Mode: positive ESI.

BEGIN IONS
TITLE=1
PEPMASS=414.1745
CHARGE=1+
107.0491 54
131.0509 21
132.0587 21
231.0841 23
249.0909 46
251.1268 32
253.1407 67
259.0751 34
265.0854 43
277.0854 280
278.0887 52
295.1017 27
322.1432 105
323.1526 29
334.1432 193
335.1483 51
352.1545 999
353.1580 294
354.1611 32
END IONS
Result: By mass alone: 107.0491 C7H7O+. Formula candidates: C23H28NO4S+, score 0.15. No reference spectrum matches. Eluted at 2.5 min.

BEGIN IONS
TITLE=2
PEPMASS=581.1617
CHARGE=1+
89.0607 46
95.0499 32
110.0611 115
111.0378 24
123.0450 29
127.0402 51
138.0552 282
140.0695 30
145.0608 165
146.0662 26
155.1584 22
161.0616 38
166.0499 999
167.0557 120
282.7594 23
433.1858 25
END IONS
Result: By mass alone: 145.0608 C5H9N2O3+, 138.0552 C7H8NO2+. No formula scored well. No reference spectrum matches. Eluted at 3.0 min.

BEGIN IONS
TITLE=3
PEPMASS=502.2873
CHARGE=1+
85.0294 43 C4H5O2+
87.0447 21
89.0604 22
103.0755 117 C5H11O2+
117.0910 84 C6H13O2+
131.0704 999 C6H11O3+
132.0739 76
140.0703 45
189.1147 46
232.0744 42
323.2061 149 C15H31O7+
324.2153 37
447.3557 41
END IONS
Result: C21H44NO12+; most likely C21H40O12 as [M+NH4]+. No structure assigned. Eluted at 2.5 min.

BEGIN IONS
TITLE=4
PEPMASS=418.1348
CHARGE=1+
81.0344 254 C5H5O+
85.0285 725 C4H5O2+
86.0974 43 C5H12N+
87.0087 242 C3H3O3+
90.9775 86
97.0285 927 C5H5O2+
99.0451 259 C5H7O2+
105.0184 509 C3H5O4+
109.0297 355
121.0300 175
122.0327 42
127.0406 999
128.0435 58
133.0669 54
145.0497 729 C6H9O4+
153.0549 449 C8H9O3+
159.0291 344 C6H7O5+
195.0714 36
231.0535 63
232.9322 43
254.9072 41
282.9061 51
327.9107 41
373.0550 53
END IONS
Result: Composition C17H24NO11+; not identified further. Class: Organooxygen compounds. A better scan would help confirm this. Eluted at 2.6 min.

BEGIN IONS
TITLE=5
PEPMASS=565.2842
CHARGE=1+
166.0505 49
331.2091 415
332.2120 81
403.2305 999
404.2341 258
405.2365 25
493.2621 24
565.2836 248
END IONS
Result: Precursor loses C6H10O5 to 403.2305. Formula candidates: C31H41N4O4S+, score 0.19. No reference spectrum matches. Eluted at 2.8 min.

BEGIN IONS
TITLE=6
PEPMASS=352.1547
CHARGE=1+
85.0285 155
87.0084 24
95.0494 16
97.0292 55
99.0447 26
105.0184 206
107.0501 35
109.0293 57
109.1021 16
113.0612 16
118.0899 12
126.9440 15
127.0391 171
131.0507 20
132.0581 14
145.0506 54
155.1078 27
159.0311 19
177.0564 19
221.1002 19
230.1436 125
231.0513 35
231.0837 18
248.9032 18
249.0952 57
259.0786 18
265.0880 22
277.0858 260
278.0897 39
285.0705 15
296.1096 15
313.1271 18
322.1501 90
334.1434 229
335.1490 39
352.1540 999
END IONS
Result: Precursor loses H2O to 334.1434. By mass alone: 145.0506 C7H5N4+, 127.0391 C6H7O3+, 105.0184 C3H5O4+, 99.0447 C5H7O2+, 95.0494 C6H7O+, 85.0285 C4H5O2+. No formula scored well. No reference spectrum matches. Eluted at 2.5 min.

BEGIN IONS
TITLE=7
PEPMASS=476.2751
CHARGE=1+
81.0706 27
89.0608 61 C4H9O2+
95.0863 31
119.0867 62
120.9678 146 C2H2O4P+
123.1174 27
145.9993 32
195.0060 94
313.2733 344 C19H37O3+
314.2813 63
337.2795 92
353.2702 39
415.2220 194 C19H37NaO6P+ (C2H7NO lost)
416.2338 82
433.2331 999 C19H39NaO7P+ (C2H5N lost)
434.2365 221
476.2756 217 C21H44NNaO7P+ (precursor)
END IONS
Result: Tentatively the lipid LPE 16:0 (C21H44NO7P, [M+Na]+). Eluted at 5.1 min.

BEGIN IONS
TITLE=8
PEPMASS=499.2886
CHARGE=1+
214.8242 51
337.2347 999 C18H34NaO4+
338.2436 289
469.0574 56
499.2903 556 C24H44NaO9+ (precursor)
END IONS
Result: Ion formula probably C24H44NaO9+. Eluted at 4.1 min.

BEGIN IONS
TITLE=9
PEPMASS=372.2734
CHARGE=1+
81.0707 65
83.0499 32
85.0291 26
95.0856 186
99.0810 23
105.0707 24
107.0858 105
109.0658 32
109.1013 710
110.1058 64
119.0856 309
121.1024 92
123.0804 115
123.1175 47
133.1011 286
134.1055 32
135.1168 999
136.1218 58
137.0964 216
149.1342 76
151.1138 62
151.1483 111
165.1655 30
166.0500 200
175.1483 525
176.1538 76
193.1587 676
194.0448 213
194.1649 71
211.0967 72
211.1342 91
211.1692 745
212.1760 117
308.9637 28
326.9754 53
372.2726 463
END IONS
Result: By mass alone: 151.1483 C11H19+, 137.0964 C9H13O+, 135.1168 C10H15+, 133.1011 C10H13+, 123.0804 C8H11O+, 119.0856 C9H11+, 109.1013 C8H13+, 107.0858 C8H11+, 95.0856 C7H11+. Formula candidates: C20H38NO5+, score 0.28. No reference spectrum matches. Eluted at 2.7 min.

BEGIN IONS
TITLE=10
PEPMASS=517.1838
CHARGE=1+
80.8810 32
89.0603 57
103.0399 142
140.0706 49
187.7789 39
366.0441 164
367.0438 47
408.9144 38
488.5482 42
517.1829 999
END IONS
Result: By mass alone: 140.0706 C7H10NO2+, 89.0603 C4H9O2+. Often a marker: 89.0603 (polyethylene glycol unit); isomers are possible. No formula scored well. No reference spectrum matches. Eluted at 3.2 min.

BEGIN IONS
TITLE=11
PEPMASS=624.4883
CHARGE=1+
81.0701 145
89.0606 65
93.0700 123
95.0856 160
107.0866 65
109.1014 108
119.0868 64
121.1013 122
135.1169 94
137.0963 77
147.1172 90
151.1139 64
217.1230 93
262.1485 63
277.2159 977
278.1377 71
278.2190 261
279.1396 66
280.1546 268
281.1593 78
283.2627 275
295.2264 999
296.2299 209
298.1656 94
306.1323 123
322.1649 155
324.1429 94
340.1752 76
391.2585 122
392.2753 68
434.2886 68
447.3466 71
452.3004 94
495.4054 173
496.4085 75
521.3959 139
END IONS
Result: By mass alone: 147.1172 C11H15+, 137.0963 C9H13O+, 135.1169 C10H15+, 121.1013 C9H13+, 109.1014 C8H13+, 95.0856 C7H11+, 93.0700 C7H9+, 81.0701 C6H9+. No formula scored well. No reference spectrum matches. Eluted at 5.8 min.

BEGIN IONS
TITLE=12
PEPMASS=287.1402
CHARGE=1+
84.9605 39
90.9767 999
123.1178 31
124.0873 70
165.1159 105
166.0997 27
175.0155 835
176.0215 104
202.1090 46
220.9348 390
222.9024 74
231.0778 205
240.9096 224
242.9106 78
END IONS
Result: Precursor loses C4H8 to 231.0778. By mass alone: 124.0873 C6H10N3+. No formula scored well. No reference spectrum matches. Eluted at 3.9 min.

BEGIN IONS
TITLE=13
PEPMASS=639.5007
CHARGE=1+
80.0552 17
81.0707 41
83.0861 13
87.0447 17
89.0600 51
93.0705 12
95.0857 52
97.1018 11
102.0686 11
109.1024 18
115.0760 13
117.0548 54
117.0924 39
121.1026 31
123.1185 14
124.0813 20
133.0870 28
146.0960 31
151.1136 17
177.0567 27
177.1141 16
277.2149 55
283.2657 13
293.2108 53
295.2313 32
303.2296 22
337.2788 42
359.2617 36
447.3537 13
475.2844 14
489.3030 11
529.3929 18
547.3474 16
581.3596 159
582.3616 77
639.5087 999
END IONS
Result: By mass alone: 146.0960 C10H12N+, 117.0548 C5H9O3+, 115.0760 C6H11O2+, 97.1018 C7H13+, 95.0857 C7H11+, 89.0600 C4H9O2+, 83.0861 C6H11+. Often a marker: 89.0600 (polyethylene glycol unit); isomers are possible. No formula scored well. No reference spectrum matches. Eluted at 5.6 min.

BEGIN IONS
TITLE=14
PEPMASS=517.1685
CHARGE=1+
85.0289 10 C4H5O2+
89.0603 16 C4H9O2+
117.0916 17 C6H13O2+
127.0397 10 C6H7O3+
138.9691 15
140.0683 73
153.0553 9 C8H9O3+
177.0571 39
192.9798 9
194.0472 20
205.0473 88 C9H10NaO4+
241.0020 12
250.0815 107 C11H15NaO5+•
251.0882 119 C11H16NaO5+
271.1101 12 C18H16NaO+
289.0722 40
309.2299 16
405.0900 58
433.0839 19
473.0788 19
517.1681 999 C24H30NaO11+ (precursor)
END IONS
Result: C24H30NaO11+; most likely C24H30O11 as [M+Na]+. No structure assigned. A better scan would help confirm this. Eluted at 2.5 min.

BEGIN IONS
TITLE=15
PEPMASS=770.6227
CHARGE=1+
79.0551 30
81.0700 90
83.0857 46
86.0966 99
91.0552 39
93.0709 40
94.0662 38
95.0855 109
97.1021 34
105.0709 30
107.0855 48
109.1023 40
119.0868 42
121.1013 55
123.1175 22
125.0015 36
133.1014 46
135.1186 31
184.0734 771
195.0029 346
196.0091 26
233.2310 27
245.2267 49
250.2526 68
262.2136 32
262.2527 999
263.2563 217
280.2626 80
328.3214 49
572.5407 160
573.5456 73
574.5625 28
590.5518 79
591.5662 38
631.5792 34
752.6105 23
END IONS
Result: By mass alone: 121.1013 C9H13+, 95.0855 C7H11+, 86.0966 C5H12N+, 81.0700 C6H9+. No formula scored well. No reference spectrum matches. Eluted at 5.2 min.

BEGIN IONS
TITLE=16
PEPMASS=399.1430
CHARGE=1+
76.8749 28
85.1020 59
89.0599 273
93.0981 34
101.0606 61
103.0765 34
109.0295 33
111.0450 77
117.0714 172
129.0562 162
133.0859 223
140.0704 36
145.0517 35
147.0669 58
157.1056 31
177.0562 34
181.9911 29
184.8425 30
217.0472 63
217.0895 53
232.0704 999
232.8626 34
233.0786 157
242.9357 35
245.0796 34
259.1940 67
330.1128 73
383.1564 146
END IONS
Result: By mass alone: 147.0669 C7H7N4+, 133.0859 C6H13O3+, 89.0599 C4H9O2+. Often a marker: 133.0859 (polyethylene glycol unit), 89.0599 (polyethylene glycol unit); isomers are possible. No formula scored well. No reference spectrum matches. Eluted at 2.7 min.

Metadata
Organism: Zea mays
Instrument: Q-Exactive
Preparation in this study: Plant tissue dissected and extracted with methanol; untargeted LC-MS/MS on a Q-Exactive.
Sample metadata: material: corn plant tissue; extract: methanol; treatment: untreated control
Data set: Corn-Bacillus Interaction V
Accession: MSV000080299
